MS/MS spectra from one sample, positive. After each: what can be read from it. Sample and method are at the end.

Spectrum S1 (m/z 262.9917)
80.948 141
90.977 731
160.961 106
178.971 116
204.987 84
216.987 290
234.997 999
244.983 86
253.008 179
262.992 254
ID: Likely inorganic or metal-containing ion. Estimated probability 0.80. Observed at 33 s.

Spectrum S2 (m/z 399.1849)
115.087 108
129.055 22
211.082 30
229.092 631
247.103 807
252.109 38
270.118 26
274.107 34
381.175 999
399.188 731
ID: Losses from the precursor: H2O to 381.175. Fragments with one fitting formula: 115.087 C5H11N2O+. Formula: undetermined. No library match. Observed at 236 s.

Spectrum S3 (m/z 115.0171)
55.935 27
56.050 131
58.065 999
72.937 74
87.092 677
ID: Formula: undetermined. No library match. Observed at 857 s.

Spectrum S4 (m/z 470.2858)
71.086 48 "C5H11+"
88.039 473 "C3H6NO2+"
95.085 51 "C7H11+"
106.050 186 "C3H8NO3+"
117.054 84 "C5H9O3+"
155.010 438 "C3H8O5P+"
161.153 45
184.073 79 "C5H15NO4P+"
285.242 999 "C17H33O3+"
ID: Ion formula probably C21H45NO8P+. Class: Glycerophospholipids. Estimated probability 0.51. Observed at 373 s.

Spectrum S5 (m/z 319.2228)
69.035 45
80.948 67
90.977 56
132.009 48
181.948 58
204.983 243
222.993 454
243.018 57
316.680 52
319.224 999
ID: Ion formula C18H32NaO3+; adduct and structure open. Another ion of the same compound would help confirm this. Observed at 450 s.

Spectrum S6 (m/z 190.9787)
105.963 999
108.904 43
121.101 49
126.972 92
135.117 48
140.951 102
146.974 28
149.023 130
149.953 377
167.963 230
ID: Likely inorganic or metal-containing ion. Estimated probability 0.80. Observed at 441 s.

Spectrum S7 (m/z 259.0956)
111.044 48 "C6H7O2+"
123.044 89 "C7H7O2+"
131.001 54
149.012 161
149.060 999 "C9H9O2+"
166.978 69
167.023 41
177.007 52
184.988 116
223.048 110
ID: Likely formula C15H14O4 ([M+H]+, ion C15H15O4+). Estimated probability 0.85. Observed at 169 s.
Structure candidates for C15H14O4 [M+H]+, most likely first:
- Demethylvestitol, Oc1ccc(C2COc3cc(O)ccc3C2)c(O)c1, p=49%
- 3'-Hydroxyequol, Oc1ccc2c(c1)OCC(c1ccc(O)c(O)c1)C2, p=8%
- 4-(7-hydroxy-3,4-dihydro-2H-chromen-2-yl)benzene-1,2-diol, Oc1ccc2c(c1)OC(c1ccc(O)c(O)c1)CC2, p=5%
- other, p=38%

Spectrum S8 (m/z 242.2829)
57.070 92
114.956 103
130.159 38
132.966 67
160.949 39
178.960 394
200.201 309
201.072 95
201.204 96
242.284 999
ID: Ion formula C16H36N+; adduct and structure open. This scan alone may not settle the call. Observed at 411 s.

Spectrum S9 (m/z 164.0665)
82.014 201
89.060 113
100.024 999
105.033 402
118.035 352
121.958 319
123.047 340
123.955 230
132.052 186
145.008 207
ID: Fragments with one fitting formula: 89.060 C4H9O2+. Formula: undetermined. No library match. Observed at 131 s.

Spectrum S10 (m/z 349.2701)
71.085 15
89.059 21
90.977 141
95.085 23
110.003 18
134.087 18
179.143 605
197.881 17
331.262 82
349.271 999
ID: Tentative formulas, best first: C20H38NaO3+ 0.08. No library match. Observed at 462 s.

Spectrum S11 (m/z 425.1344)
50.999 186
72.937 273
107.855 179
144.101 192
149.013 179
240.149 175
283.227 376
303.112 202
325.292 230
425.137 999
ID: Ion formula probably C22H26KO6+. Another ion of the same compound would help confirm this. Observed at 345 s.

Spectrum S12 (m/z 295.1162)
57.070 416 "C4H9+"
85.028 655 "C4H5O2+"
101.023 315 "C4H5O3+"
123.117 397 "C9H15+"
133.065 999 "C9H9O+"
175.112 286 "C12H15O+"
193.123 305 "C12H17O2+"
212.976 567
221.117 727 "C13H17O3+"
230.987 342
ID: Ion formula probably C15H19O6+. Estimated probability 0.87. Observed at 376 s.

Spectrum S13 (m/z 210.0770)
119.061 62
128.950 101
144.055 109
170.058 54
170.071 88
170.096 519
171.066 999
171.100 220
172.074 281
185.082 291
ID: Formula: undetermined. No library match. Observed at 646 s.

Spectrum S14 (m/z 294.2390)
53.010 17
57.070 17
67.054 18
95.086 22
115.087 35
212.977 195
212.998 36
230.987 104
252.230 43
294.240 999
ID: Ion formula C16H33NNaO2+; adduct and structure open. Another ion of the same compound would help confirm this. Observed at 340 s.

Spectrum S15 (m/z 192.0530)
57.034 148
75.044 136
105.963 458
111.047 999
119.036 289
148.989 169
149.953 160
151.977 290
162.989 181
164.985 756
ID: Fragments with one fitting formula: 75.044 C3H7O2+, 57.034 C3H5O+. Formula: undetermined. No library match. Observed at 93 s.

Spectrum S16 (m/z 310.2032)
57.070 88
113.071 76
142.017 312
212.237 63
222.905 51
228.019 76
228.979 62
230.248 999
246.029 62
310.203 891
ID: Losses from the precursor: SO3 to 230.248. Fragments with one fitting formula: 57.070 C4H9+. Tentative formulas, best first: C14H32NO4S+ 0.22. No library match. Observed at 351 s.

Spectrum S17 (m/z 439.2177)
70.065 107 "C4H8N+"
204.098 33
218.117 33
256.130 42 "C11H18N3O4+"
261.123 32
295.176 35
403.194 55
420.196 114
421.207 999 "C20H29N4O6+"
439.219 449 "C20H31N4O7+ (precursor)"
ID: Likely formula C20H30N4O7 ([M+H]+, ion C20H31N4O7+). This scan alone may not settle the call. Estimated probability 0.85. Observed at 149 s.
Structure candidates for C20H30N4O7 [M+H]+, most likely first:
- N=C(NCCCCNC(=O)C=Cc1ccc(O)cc1)NC1OC(CO)C(O)C(O)C1O (in silico), p=12%
- other, p=88%

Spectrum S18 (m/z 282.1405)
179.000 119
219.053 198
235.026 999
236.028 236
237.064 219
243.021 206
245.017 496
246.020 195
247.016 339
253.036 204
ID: Reads as calcium adduct ion (CaC10H28NO3S+). Estimated probability 0.57. Observed at 112 s.

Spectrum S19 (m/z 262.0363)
146.973 31
149.012 81
159.983 67
164.984 380 "C4H5O5S+"
204.009 119 "C7H8O5S+•"
218.993 29
221.011 999 "C7H9O6S+"
223.048 33
234.020 106 "C8H10O6S+•"
239.021 492
ID: Ion formula probably C9H12NO6S+. Class: Carboxylic acids and derivatives. This scan alone may not settle the call. Estimated probability 0.90. Observed at 53 s.

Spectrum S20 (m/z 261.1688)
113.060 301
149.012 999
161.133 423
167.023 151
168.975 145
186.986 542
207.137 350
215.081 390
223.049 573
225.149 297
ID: Losses from the precursor: 2 H2O to 225.149, 3 H2O to 207.137. Fragments with one fitting formula: 161.133 C12H17+, 113.060 C6H9O2+. Formula: undetermined. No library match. Observed at 188 s.

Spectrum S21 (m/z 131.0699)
56.965 35
57.034 593 "C3H5O+"
59.049 80 "C3H7O+"
72.937 458
75.044 349 "C3H7O2+"
84.044 87
87.044 136 "C4H7O2+"
90.948 132
113.964 364
131.070 999 "C6H11O3+ (precursor)"
ID: Likely formula C6H10O3 ([M+H]+, ion C6H11O3+). Estimated probability 0.82. Observed at 86 s.
Structure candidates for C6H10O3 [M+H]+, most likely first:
- Diglycidyl ether, C(OCC1CO1)C1CO1, p=17%
- other, p=83%

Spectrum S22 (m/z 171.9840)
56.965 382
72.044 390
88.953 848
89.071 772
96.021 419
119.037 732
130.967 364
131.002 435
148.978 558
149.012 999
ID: Formula: undetermined. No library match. Observed at 724 s.

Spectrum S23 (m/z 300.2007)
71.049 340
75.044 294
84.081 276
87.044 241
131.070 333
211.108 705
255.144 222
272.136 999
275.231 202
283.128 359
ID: Losses from the precursor: C2H7N to 255.144. Fragments with one fitting formula: 87.044 C4H7O2+, 84.081 C5H10N+, 75.044 C3H7O2+, 71.049 C4H7O+. Formula: undetermined. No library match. Observed at 130 s.

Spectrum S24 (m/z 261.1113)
106.086 201
107.049 240 "C7H7O+"
123.044 286 "C7H7O2+"
133.065 954 "C9H9O+"
149.012 361
149.060 999 "C9H9O2+"
168.975 140
186.986 260
223.048 217
261.109 237
ID: Likely formula C15H16O4 ([M+H]+, ion C15H17O4+). Estimated probability 0.87. Observed at 209 s.

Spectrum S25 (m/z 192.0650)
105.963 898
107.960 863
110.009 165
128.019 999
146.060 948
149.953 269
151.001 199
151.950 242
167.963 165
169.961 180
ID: Likely formula C10H9NO3 ([M+H]+, ion C10H10NO3+). Some main peaks are unassigned, so the spectrum may be mixed. Observed at 201 s.

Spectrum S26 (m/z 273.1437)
70.065 41 "C4H8N+"
84.081 42 "C5H10N+"
183.113 223 "C9H15N2O2+"
213.000 19
213.123 139 "C10H17N2O3+"
227.102 18 "C10H15N2O4+"
237.087 43
255.098 60
255.136 35
273.144 999 "C12H21N2O5+ (precursor)"
ID: Ion formula probably C12H21N2O5+. Another ion of the same compound would help confirm this. Estimated probability 0.86. Observed at 40 s.

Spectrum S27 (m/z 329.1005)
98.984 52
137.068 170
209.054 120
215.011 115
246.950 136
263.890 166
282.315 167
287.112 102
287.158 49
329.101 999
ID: Formula: undetermined. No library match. Observed at 404 s.

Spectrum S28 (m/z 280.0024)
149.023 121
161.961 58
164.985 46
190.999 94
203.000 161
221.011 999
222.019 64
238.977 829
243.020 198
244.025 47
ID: Tentative formulas, best first: C11H8ClN3O2P+ 0.10. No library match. Observed at 92 s.

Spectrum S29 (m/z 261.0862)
74.024 58 "C2H4NO2+"
113.060 89 "C6H9O2+"
131.002 32
145.076 218 "C9H9N2+"
149.012 85
168.975 37
170.060 370 "C11H8NO+"
186.985 76
188.071 999 "C11H10NO2+"
223.048 66
ID: Likely O=C(O)C1Cc2c([nH]c3ccccc23)C(C(=O)O)N1 (C13H12N2O4, [M+H]+). Estimated probability 0.71. Observed at 180 s.
Structure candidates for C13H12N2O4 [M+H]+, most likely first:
- O=C(O)C1Cc2c([nH]c3ccccc23)C(C(=O)O)N1, p=71%
- other, p=29%

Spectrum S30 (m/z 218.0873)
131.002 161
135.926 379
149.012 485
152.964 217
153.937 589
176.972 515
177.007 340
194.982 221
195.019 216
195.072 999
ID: Formula: undetermined. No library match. Observed at 740 s.

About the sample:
Source: Loxodonta africana
Mass spectrometer: Q Exactive
Material: feces
Extract: 50% methanol
Method: LC-MS/MS, Q Exactive, DDA
Title: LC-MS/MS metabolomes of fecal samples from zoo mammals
Keywords: Feces
